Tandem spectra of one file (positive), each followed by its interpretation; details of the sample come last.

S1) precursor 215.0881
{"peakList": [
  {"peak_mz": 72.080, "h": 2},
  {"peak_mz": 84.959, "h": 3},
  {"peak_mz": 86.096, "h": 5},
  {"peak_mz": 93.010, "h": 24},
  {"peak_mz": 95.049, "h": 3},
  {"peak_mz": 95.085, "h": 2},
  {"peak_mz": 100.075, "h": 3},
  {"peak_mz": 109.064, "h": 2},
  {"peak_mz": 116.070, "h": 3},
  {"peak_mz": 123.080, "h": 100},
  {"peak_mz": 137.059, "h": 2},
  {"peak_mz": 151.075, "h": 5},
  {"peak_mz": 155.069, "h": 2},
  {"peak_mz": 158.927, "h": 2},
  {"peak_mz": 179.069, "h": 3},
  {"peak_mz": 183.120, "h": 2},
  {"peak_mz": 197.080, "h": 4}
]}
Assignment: Formula candidates: C8H16NaO5+, score 0.14. Retention time: 1.6 min.

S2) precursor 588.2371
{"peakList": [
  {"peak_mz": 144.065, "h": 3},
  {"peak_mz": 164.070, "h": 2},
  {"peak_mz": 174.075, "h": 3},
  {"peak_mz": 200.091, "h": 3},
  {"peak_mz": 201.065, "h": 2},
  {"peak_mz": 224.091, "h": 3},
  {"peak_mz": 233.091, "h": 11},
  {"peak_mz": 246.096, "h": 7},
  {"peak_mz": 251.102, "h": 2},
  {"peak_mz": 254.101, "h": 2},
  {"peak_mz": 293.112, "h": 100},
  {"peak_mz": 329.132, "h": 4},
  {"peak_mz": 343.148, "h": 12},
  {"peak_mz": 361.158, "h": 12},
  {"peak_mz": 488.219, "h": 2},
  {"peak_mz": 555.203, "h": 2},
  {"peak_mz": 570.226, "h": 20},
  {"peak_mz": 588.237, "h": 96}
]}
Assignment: Losses from the precursor: H2O to 570.226. Formula candidates: C26H42N3O8S2+, score 0.11. Retention time: 1.7 min.

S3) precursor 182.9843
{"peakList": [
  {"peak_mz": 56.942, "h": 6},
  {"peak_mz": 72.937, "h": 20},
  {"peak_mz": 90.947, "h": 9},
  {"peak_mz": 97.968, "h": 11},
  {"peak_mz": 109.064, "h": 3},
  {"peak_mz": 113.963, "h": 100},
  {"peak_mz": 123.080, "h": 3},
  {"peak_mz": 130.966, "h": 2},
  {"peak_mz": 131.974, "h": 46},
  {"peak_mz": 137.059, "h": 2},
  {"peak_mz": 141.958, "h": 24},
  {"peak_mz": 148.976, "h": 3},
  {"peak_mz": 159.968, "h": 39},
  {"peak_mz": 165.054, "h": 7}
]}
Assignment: Reads as inorganic or metal-containing ion. Confidence 0.80. Retention time: 1.7 min.

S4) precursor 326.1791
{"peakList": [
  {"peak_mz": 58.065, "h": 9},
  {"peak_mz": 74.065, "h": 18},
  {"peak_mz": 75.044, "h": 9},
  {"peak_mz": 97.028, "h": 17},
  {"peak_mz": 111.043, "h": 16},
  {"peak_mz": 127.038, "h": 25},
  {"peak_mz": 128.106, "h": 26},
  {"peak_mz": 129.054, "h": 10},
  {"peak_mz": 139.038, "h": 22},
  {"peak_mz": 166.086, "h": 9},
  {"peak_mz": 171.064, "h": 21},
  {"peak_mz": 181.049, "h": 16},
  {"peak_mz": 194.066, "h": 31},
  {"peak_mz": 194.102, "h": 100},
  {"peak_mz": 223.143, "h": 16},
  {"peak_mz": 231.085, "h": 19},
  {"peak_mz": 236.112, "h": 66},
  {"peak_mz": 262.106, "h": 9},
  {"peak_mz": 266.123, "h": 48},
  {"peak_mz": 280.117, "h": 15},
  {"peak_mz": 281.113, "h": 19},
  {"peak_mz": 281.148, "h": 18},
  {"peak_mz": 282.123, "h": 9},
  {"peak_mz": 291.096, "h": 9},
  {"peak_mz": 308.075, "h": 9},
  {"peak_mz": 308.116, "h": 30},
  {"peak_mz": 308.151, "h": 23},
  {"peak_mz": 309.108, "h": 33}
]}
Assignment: Tentative composition C13H28NO8+. This spectrum alone may not be enough to confirm it. Retention time: 1.7 min.

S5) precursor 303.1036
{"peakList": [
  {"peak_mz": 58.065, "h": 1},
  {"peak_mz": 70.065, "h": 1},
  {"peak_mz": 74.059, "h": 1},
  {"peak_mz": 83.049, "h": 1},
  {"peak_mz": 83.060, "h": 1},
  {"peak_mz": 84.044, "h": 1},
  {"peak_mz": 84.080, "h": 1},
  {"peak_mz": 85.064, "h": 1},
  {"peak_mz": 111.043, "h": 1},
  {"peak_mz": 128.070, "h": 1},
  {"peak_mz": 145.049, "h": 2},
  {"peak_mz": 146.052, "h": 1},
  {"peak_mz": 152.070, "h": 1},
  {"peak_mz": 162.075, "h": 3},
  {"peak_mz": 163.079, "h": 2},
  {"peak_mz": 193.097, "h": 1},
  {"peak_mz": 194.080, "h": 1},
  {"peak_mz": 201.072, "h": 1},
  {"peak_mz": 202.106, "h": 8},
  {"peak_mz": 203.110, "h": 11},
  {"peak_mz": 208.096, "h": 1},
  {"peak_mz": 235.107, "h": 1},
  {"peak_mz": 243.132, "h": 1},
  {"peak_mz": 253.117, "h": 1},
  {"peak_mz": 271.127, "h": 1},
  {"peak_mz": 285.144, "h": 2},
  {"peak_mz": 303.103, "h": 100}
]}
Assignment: Low-mass fragments fit 162.075 C6H12NO4+, 145.049 C6H9O4+, 111.043 C6H7O2+, 85.064 C5H9O+, 84.080 C5H10N+, 84.044 C4H6NO+, 83.060 C4H7N2+, 83.049 C5H7O+, 74.059 C3H8NO+, 70.065 C4H8N+, 58.065 C3H8N+. Retention time: 1.7 min.

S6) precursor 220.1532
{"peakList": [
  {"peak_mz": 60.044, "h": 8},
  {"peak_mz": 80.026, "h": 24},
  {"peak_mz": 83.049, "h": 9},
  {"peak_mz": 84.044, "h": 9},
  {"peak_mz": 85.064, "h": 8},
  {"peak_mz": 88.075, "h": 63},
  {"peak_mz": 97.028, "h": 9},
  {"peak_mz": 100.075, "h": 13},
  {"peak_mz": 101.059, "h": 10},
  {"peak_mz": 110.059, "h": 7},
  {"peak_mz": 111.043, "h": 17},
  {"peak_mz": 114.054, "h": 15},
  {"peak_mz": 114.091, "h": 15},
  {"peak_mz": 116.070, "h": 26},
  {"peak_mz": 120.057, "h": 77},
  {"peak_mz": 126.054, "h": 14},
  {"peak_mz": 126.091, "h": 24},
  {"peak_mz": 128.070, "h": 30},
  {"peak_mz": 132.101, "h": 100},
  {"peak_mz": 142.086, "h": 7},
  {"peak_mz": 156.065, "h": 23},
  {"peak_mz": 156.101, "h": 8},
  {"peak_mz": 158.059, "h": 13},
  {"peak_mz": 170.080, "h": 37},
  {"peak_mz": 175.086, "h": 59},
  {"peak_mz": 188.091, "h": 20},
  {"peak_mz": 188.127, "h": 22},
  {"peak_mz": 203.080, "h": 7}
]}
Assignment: Likely formula C10H21NO4 ([M+H]+, ion C10H22NO4+). Confidence 0.84. Retention time: 1.7 min.
Assigned peaks: m/z 188.127 C9H18NO3+; m/z 156.101 C8H14NO2+; m/z 142.086 C7H12NO2+; m/z 132.101 C6H14NO2+; m/z 126.091 C7H12NO+; m/z 120.057 C8H8O+•; m/z 116.070 C5H10NO2+; m/z 114.091 C6H12NO+; m/z 114.054 C5H8NO2+; m/z 111.043 C6H7O2+; m/z 110.059 C6H8NO+; m/z 101.059 C5H9O2+; m/z 100.075 C5H10NO+; m/z 97.028 C5H5O2+; m/z 88.075 C4H10NO+; m/z 85.064 C5H9O+; m/z 84.044 C4H6NO+; m/z 83.049 C5H7O+; m/z 80.026 C5H4O+•; m/z 60.044 C2H6NO+

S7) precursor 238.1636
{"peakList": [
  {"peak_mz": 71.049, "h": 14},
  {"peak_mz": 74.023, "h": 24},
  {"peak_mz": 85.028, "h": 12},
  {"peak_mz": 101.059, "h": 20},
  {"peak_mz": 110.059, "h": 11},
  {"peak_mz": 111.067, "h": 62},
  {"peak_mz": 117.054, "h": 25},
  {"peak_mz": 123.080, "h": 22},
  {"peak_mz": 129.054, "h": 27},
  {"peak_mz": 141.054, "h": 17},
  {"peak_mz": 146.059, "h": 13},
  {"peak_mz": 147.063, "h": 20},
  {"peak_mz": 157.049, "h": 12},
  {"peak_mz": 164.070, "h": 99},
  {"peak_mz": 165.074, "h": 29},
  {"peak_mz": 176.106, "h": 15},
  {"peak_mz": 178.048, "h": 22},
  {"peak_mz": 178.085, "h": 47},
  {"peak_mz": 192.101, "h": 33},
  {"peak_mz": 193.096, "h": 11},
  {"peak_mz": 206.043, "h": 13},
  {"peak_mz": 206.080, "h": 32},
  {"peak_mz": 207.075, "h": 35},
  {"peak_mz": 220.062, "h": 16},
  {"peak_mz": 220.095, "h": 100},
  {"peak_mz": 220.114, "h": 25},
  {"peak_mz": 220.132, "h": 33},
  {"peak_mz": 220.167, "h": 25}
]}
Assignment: Tentative composition C10H24NO5+. Another ion of the same compound would help confirm this. Retention time: 1.7 min.

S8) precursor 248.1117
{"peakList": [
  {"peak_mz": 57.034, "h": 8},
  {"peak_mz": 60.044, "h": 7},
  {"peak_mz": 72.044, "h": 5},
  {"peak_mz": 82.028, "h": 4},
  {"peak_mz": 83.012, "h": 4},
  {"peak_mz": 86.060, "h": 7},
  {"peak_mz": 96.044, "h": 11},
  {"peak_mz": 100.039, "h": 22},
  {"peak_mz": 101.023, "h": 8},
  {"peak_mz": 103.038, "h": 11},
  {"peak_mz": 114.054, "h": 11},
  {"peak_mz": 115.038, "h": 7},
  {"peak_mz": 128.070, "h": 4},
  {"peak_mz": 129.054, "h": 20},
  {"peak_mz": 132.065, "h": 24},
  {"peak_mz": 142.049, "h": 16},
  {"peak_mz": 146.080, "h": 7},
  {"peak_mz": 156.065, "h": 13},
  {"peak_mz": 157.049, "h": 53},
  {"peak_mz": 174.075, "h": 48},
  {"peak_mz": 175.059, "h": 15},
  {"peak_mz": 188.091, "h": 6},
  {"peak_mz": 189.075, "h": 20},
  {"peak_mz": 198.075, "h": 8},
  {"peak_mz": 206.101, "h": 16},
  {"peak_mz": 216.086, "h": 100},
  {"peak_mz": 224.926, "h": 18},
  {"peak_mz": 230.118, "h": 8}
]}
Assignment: Likely formula C10H17NO6 ([M+H]+, ion C10H18NO6+). Likely class: Carboxylic acids and derivatives. Confidence 0.83. Retention time: 1.8 min.
Assigned peaks: m/z 216.086 C9H14NO5+; m/z 206.101 C8H16NO5+; m/z 198.075 C9H12NO4+; m/z 189.075 C8H13O5+; m/z 188.091 C8H14NO4+; m/z 175.059 C7H11O5+; m/z 174.075 C7H12NO4+; m/z 157.049 C7H9O4+; m/z 156.065 C7H10NO3+; m/z 146.080 C6H12NO3+; m/z 142.049 C6H8NO3+; m/z 132.065 C5H10NO3+; m/z 129.054 C6H9O3+; m/z 115.038 C5H7O3+; m/z 114.054 C5H8NO2+; m/z 103.038 C4H7O3+; m/z 101.023 C4H5O3+; m/z 100.039 C4H6NO2+; m/z 96.044 C5H6NO+; m/z 86.060 C4H8NO+; m/z 83.012 C4H3O2+; m/z 82.028 C4H4NO+; m/z 72.044 C3H6NO+; m/z 60.044 C2H6NO+; m/z 57.034 C3H5O+

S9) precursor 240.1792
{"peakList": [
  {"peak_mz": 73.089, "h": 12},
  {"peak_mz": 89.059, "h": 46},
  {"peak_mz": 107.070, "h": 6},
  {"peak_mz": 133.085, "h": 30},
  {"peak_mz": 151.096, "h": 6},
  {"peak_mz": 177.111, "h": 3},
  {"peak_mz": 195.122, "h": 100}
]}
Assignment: [M+NH4]+ of C10H22O5, probably 3,6,9,12-Tetraoxatetradecan-1-ol, CCOCCOCCOCCOCCO. Likely class: Organooxygen compounds. Confidence 0.72. Retention time: 1.8 min.
Assigned peaks: m/z 195.122 C8H19O5+; m/z 151.096 C6H15O4+ from *OCCOCCOCCO; m/z 107.070 C4H11O3+ from *OCCOCCO; m/z 89.059 C4H9O2+
Candidates for C10H22O5 [M+NH4]+, with the chance of each: 3,6,9,12-Tetraoxatetradecan-1-ol, CCOCCOCCOCCOCCO: 0.72; something else: 0.28

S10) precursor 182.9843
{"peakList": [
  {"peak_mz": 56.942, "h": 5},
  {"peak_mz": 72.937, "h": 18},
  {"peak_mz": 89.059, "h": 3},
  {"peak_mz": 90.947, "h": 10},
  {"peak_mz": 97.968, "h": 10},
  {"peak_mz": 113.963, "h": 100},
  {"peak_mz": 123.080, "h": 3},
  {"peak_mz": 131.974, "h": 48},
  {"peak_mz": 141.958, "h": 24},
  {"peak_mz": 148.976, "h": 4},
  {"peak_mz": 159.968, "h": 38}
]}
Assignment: Reads as inorganic or metal-containing ion. Confidence 0.80. Retention time: 1.9 min.

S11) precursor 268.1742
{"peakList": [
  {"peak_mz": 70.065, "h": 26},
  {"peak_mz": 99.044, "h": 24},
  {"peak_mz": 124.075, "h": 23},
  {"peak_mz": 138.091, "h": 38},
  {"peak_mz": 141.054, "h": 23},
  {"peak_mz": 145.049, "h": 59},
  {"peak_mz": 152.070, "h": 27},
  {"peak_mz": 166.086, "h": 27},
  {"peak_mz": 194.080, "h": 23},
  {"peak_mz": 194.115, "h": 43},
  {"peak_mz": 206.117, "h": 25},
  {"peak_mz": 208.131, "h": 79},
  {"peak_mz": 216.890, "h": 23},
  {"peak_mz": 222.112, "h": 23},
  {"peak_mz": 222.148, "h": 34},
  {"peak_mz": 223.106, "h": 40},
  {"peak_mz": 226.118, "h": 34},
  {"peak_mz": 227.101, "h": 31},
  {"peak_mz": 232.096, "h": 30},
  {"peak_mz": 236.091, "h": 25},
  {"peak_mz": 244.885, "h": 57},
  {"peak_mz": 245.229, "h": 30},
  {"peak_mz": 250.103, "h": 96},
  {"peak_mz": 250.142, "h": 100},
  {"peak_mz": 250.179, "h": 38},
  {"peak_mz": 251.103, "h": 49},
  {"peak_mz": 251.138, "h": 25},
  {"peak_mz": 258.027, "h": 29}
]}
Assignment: Tentative composition C11H26NO6+. This spectrum alone may not be enough to confirm it. Retention time: 1.9 min.

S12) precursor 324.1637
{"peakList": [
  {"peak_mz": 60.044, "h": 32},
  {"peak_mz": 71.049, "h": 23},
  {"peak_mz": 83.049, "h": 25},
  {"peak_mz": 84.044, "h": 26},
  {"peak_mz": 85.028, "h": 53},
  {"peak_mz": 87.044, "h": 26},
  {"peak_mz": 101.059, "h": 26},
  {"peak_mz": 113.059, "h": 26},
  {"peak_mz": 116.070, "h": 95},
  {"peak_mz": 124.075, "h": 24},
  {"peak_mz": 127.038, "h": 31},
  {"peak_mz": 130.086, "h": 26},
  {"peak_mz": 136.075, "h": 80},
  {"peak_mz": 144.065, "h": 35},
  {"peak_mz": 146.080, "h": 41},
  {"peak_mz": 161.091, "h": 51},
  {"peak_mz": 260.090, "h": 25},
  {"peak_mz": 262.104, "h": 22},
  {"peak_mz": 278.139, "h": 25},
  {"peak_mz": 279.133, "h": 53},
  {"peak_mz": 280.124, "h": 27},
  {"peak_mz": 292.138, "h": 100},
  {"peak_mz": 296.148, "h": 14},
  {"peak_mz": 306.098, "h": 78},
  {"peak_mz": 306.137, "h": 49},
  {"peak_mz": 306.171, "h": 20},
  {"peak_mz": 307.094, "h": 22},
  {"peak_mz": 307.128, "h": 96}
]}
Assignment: Likely formula C13H25NO8 ([M+H]+, ion C13H26NO8+). Likely class: Organooxygen compounds. This scan alone may not settle the call. Confidence 0.92. Retention time: 1.9 min.
Assigned peaks: m/z 292.138 C12H22NO7+; m/z 146.080 C6H12NO3+; m/z 144.065 C6H10NO3+; m/z 136.075 C8H10NO+; m/z 130.086 C6H12NO2+; m/z 127.038 C6H7O3+; m/z 124.075 C7H10NO+; m/z 116.070 C5H10NO2+; m/z 113.059 C6H9O2+; m/z 101.059 C5H9O2+; m/z 87.044 C4H7O2+; m/z 85.028 C4H5O2+; m/z 84.044 C4H6NO+; m/z 83.049 C5H7O+; m/z 71.049 C4H7O+; m/z 60.044 C2H6NO+

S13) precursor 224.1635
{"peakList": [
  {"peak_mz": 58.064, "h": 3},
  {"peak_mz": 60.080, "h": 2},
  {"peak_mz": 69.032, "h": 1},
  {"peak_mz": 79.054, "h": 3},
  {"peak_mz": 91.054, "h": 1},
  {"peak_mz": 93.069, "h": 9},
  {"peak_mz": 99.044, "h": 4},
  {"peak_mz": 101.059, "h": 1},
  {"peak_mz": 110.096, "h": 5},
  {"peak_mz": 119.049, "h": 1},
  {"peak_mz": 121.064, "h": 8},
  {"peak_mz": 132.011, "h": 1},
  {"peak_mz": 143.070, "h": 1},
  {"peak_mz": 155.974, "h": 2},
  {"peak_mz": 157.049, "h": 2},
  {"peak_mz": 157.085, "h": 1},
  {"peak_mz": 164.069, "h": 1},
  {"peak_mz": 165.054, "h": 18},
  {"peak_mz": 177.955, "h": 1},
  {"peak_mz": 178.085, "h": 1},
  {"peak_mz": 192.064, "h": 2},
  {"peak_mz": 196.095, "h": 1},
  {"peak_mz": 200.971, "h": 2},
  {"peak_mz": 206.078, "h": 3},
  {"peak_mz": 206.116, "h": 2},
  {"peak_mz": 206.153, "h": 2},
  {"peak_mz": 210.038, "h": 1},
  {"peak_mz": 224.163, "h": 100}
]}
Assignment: Tentative composition C13H22NO2+. Confidence 0.88. Retention time: 1.9 min.
Assigned peaks: m/z 224.163 precursor; m/z 206.153 C13H20NO+; m/z 121.064 C8H9O+; m/z 119.049 C8H7O+; m/z 110.096 C7H12N+; m/z 101.059 C5H9O2+; m/z 99.044 C5H7O2+; m/z 93.069 C7H9+; m/z 91.054 C7H7+; m/z 79.054 C6H7+; m/z 69.032 C4H5O+; m/z 60.080 C3H10N+; m/z 58.064 C3H8N+

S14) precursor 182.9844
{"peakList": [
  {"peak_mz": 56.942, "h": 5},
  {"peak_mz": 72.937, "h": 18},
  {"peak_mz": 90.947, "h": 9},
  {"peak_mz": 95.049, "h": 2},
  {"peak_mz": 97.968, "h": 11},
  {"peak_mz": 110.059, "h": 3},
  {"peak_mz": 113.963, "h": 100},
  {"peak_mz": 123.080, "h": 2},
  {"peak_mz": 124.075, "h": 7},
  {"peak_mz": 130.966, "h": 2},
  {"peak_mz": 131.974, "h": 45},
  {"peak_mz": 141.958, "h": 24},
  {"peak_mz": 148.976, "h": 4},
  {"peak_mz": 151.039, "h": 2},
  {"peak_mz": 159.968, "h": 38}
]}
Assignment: Reads as inorganic or metal-containing ion. Confidence 0.80. Retention time: 2.0 min.

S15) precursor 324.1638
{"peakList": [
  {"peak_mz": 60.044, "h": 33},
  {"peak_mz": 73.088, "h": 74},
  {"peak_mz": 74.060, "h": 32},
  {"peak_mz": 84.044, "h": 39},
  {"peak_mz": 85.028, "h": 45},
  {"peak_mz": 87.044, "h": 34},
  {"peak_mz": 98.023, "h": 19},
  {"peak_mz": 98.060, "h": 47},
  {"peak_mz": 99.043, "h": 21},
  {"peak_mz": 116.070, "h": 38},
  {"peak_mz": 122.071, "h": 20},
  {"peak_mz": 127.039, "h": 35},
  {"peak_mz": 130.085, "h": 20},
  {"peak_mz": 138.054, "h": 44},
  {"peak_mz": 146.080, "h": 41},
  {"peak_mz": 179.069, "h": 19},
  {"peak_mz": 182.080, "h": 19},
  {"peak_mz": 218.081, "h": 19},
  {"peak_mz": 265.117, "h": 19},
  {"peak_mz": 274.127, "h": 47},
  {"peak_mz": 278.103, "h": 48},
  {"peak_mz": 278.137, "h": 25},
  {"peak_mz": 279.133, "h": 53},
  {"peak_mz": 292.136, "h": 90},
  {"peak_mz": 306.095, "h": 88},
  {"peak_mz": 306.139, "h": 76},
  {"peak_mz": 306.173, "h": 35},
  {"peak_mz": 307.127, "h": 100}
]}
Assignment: Likely formula C13H25NO8 ([M+H]+, ion C13H26NO8+). Likely class: Organooxygen compounds. This scan alone may not settle the call. Confidence 0.91. Retention time: 2.0 min.
Assigned peaks: m/z 274.127 C12H20NO6+; m/z 179.069 C10H11O3+; m/z 146.080 C6H12NO3+; m/z 138.054 C7H8NO2+; m/z 130.085 C6H12NO2+; m/z 127.039 C6H7O3+; m/z 116.070 C5H10NO2+; m/z 99.043 C5H7O2+; m/z 98.060 C5H8NO+; m/z 98.023 C4H4NO2+; m/z 87.044 C4H7O2+; m/z 85.028 C4H5O2+; m/z 84.044 C4H6NO+; m/z 74.060 C3H8NO+; m/z 60.044 C2H6NO+

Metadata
Source given for the study: environmental samples
Study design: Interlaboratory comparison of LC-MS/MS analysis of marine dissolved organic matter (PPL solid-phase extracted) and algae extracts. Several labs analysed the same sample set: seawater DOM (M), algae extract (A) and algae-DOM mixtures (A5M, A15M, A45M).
This injection: extract: PPL solid-phase extraction; method: laboratory 30; material: algae extract 15% in marine DOM
Dataset: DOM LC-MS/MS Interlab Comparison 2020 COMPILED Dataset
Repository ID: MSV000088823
